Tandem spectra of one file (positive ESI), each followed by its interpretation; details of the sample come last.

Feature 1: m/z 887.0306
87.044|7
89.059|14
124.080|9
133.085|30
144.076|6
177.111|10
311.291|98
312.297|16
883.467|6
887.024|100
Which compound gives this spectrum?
Small ions: 144.076 C5H10N3O2+, 89.059 C4H9O2+, 87.044 C4H7O2+. Elutes at 6.5 min.

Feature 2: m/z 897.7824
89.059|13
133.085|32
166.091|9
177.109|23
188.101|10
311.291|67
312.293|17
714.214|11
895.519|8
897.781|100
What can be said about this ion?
Small ions: 89.059 C4H9O2+. Elutes at 6.5 min.

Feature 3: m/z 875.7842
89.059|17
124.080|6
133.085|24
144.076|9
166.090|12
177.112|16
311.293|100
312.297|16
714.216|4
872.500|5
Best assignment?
Small ions: 144.076 C5H10N3O2+, 89.059 C4H9O2+. Elutes at 6.5 min.

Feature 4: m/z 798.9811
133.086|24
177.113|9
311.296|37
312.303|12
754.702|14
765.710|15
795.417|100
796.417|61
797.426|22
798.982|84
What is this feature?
No confident match or formula. Elutes at 6.6 min.

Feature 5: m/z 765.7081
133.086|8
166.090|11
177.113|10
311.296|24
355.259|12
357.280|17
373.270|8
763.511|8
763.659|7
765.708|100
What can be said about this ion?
No confident match or formula. Elutes at 6.6 min.

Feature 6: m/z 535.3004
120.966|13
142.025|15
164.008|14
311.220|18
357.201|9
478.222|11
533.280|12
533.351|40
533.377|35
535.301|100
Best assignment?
Unknown. Elutes at 6.7 min.

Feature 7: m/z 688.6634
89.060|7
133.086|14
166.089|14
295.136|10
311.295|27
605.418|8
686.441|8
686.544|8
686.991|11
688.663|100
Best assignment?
Small ions: 89.060 C4H9O2+. Elutes at 6.7 min.

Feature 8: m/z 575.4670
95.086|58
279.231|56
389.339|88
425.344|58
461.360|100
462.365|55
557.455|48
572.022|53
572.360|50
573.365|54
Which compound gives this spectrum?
Tentative composition C36H63O5+. (p = 0.80). Elutes at 6.7 min.
Assigned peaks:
  95.086 C7H11+
  279.231 C18H31O2+
  389.339 C26H45O2+
  461.360 C29H49O4+
  557.455 C36H61O4+

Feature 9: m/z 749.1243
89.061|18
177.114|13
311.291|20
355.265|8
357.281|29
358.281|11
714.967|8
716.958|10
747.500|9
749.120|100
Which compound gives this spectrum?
Small ions: 89.061 C4H9O2+. Elutes at 6.9 min.

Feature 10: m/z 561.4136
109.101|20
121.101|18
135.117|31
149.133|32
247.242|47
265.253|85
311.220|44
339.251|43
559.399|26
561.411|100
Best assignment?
Small ions: 149.133 C11H17+, 135.117 C10H15+, 109.101 C8H13+. Ranked ion formulas (unconfirmed): C34H57O6+ (score 0.33, explains 93%). Elutes at 7.1 min.

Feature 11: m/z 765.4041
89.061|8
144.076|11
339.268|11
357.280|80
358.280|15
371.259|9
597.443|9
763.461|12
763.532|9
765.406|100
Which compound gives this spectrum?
Small ions: 144.076 C5H10N3O2+, 89.061 C4H9O2+. Elutes at 7.4 min.

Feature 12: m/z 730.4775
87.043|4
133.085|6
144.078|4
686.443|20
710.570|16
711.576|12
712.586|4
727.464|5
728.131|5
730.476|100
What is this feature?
Small ions: 87.043 C4H7O2+. Elutes at 7.6 min.

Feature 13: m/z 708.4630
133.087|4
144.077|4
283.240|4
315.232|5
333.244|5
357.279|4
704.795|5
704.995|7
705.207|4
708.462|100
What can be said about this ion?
No annotation. Elutes at 7.6 min.

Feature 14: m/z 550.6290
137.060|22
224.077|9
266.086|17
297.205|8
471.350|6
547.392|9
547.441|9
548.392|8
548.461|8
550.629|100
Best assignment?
Not annotated. Elutes at 7.6 min.

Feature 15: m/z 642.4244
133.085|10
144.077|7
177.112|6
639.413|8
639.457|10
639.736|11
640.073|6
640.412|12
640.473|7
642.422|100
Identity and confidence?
Unassigned. Elutes at 7.7 min.

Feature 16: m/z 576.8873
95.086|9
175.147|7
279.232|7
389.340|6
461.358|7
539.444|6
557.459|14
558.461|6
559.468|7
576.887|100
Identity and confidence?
Small ions: 95.086 C7H11+. Elutes at 7.7 min.

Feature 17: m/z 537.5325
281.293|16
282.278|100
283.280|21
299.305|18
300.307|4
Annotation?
[M+H]+ of C34H68N2O2; a weak lead is N-[2-(hexadecanoylamino)ethyl]hexadecanamide, CCCCCCCCCCCCCCCC(=O)NCCNC(=O)CCCCCCCCCCCCCCC or something close to it. Likely class: Fatty Acyls. (p = 0.68). Elutes at 7.9 min.
Chance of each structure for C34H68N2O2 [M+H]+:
  N-[2-(hexadecanoylamino)ethyl]hexadecanamide, CCCCCCCCCCCCCCCC(=O)NCCNC(=O)CCCCCCCCCCCCCCC: 0.68
  none of these: 0.32
Assigned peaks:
  281.293 C18H37N2+
  282.278 C18H36NO+
  299.305 C18H39N2O+

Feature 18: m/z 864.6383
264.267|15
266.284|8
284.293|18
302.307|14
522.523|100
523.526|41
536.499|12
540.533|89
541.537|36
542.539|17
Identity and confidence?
A weak lead: Hex2Cer 34:0;O2, C46H89NO13, [M+H]+. (p = 0.61). Elutes at 8.2 min.
Assigned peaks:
  264.267 C18H34N+
  266.284 C18H36N+
  284.293 C18H38NO+
  302.307 C18H40NO2+
  522.523 C34H68NO2+
  536.499 C34H66NO3+
  540.533 C34H70NO3+

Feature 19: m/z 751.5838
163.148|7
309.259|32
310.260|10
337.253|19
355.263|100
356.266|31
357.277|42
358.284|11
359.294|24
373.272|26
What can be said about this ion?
Tentative composition C48H79O6+. (p = 0.66). Elutes at 8.2 min.
Chance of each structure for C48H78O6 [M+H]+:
  CC(CCC(=O)OC1CCC2(C)C(C1)CC(O)C1C2CC(O)C2(C)C(C(C)CCC(=O)O)CCC12)C1CCC2C3CCC4CCCCC4(C)C3CCC12C: 0.23
  CC(CCC(=O)O)C1CCC2C3CCC4CC(OC(=O)CCC(C)C5CCC6C7C(O)CC8CC(O)CCC8(C)C7CCC56C)CCC4(C)C3CCC12C: 0.06
  none of these: 0.71
Assigned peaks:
  163.148 C12H19+
  309.259 C23H33+
  337.253 C24H33O+
  355.263 C24H35O2+
  357.277 C24H37O2+
  359.294 C24H39O2+
  373.272 C24H37O3+

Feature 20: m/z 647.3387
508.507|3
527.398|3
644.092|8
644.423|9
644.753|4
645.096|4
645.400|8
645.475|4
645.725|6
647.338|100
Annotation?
Not annotated. Elutes at 8.3 min.

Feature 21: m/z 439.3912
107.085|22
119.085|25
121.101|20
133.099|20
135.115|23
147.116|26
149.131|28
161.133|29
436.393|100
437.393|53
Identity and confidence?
Ion formula C31H51O+; adduct and structure open. This scan alone may not settle the call. Much of the strong signal is not assigned to this ion. Elutes at 8.4 min.

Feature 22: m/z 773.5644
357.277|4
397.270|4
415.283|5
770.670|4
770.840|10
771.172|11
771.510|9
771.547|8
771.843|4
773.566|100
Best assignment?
Tentative composition C48H78NaO6+. This ion alone may not settle the call. Elutes at 8.5 min.

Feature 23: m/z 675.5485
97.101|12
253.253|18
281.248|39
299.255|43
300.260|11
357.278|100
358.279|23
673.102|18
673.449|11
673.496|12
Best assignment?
Small ions: 97.101 C7H13+. Elutes at 8.6 min.

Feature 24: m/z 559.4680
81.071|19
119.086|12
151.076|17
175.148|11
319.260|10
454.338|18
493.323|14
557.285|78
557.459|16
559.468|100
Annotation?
Ion formula C36H63O4+; adduct and structure open. This scan alone may not settle the call. Elutes at 8.6 min.

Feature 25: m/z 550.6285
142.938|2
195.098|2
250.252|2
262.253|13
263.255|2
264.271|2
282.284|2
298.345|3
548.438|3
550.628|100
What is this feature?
Tentative composition C38H80N+. Elutes at 8.9 min.

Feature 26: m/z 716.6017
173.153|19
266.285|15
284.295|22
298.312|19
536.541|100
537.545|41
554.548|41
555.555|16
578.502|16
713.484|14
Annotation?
Likely the lipid HexCer 35:0;O2 (C41H81NO8, [M+H]+). (p = 0.81). Elutes at 9.1 min.
Assigned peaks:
  173.153 C10H21O2+
  266.285 C18H36N+
  284.295 C18H38NO+
  298.312 C19H40NO+
  536.541 C35H70NO2+
  554.548 C35H72NO3+
  578.502 C32H68NO7+

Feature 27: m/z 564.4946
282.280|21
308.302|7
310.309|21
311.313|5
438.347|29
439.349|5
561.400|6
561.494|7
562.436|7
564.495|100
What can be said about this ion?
Ion formula C33H67NNaO4+; adduct and structure open. This ion alone may not settle the call. Elutes at 9.1 min.

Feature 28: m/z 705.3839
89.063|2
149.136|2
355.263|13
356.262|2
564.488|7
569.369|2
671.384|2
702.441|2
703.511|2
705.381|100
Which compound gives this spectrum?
Unassigned. Elutes at 9.1 min.

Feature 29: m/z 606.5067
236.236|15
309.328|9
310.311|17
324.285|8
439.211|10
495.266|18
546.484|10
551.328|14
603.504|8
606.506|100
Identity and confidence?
Ion formula C35H69NNaO5+; adduct and structure open. This ion alone may not settle the call. Elutes at 9.3 min.

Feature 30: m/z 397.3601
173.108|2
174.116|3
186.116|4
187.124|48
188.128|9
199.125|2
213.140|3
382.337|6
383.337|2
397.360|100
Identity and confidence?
Ranked ion formulas (unconfirmed): C27H45N2+ (score 0.09, explains 70%). Elutes at 9.7 min.

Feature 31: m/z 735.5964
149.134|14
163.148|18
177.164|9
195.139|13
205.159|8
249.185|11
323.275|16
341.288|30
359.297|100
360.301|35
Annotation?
[M+H]+ of C48H78O5; a weak lead is CC(CCC(=O)OC1CCC2(C)C(CCC3C2CCC2(C)C(C(C)CCC(=O)O)CCC32)C1)C1CCC2C3CCC4CC(O)CCC4(C)C3CCC12C or something close to it. Likely class: Steroids and steroid derivatives. (p = 0.51). Elutes at 9.8 min.
Chance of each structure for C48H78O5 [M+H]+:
  CC(CCC(=O)OC1CCC2(C)C(CCC3C2CCC2(C)C(C(C)CCC(=O)O)CCC32)C1)C1CCC2C3CCC4CC(O)CCC4(C)C3CCC12C: 0.19
  CC(CCC(=O)OC(=O)CCC(C)C1CCC2C3CCC4CC(O)CCC4(C)C3CCC12C)C1CCC2C3CCC4CC(O)CCC4(C)C3CCC12C: 0.04
  none of these: 0.77
Assigned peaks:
  149.134 C11H17+
  163.148 C12H19+
  177.164 C13H21+
  195.139 C12H19O2+
  205.159 C14H21O+
  249.185 C16H25O2+
  323.275 C24H35+
  359.297 C24H39O2+

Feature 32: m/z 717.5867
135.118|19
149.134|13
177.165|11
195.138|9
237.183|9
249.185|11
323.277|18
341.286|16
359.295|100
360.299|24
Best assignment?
Tentative composition C48H77O4+. This ion alone may not settle the call. (p = 0.71). Elutes at 9.8 min.
Assigned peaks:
  135.118 C10H15+
  149.134 C11H17+
  177.165 C13H21+
  195.138 C12H19O2+
  237.183 C15H25O2+
  249.185 C16H25O2+
  341.286 C24H37O+
  359.295 C24H39O2+

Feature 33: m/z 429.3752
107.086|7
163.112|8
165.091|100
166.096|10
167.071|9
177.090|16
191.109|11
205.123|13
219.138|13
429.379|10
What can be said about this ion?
Ion formula C29H49O2+; adduct and structure open. Likely class: Prenol lipids. This scan alone may not settle the call. (p = 0.94). Elutes at 9.9 min.
Chance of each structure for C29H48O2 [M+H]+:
  Cc1c(C)c2c(c(C)c1O)CCC(C)(C=CCC(C)CCCC(C)CCCC(C)C)O2: 0.21
  none of these: 0.79
Assigned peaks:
  107.086 C8H11+
  163.112 C11H15O+
  165.091 C10H13O2+
  177.090 C11H13O2+
  205.123 C13H17O2+
  219.138 C14H19O2+

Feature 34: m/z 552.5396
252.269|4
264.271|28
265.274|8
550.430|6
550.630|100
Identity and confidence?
Tentative composition C35H70NO3+. Much of the strong signal is not assigned to this ion. Elutes at 9.9 min.

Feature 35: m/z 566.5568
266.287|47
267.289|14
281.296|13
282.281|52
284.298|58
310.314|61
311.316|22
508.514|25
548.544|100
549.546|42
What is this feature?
A weak lead: Cer 36:1;O2, C36H71NO3, [M+H]+. Elutes at 10.0 min.
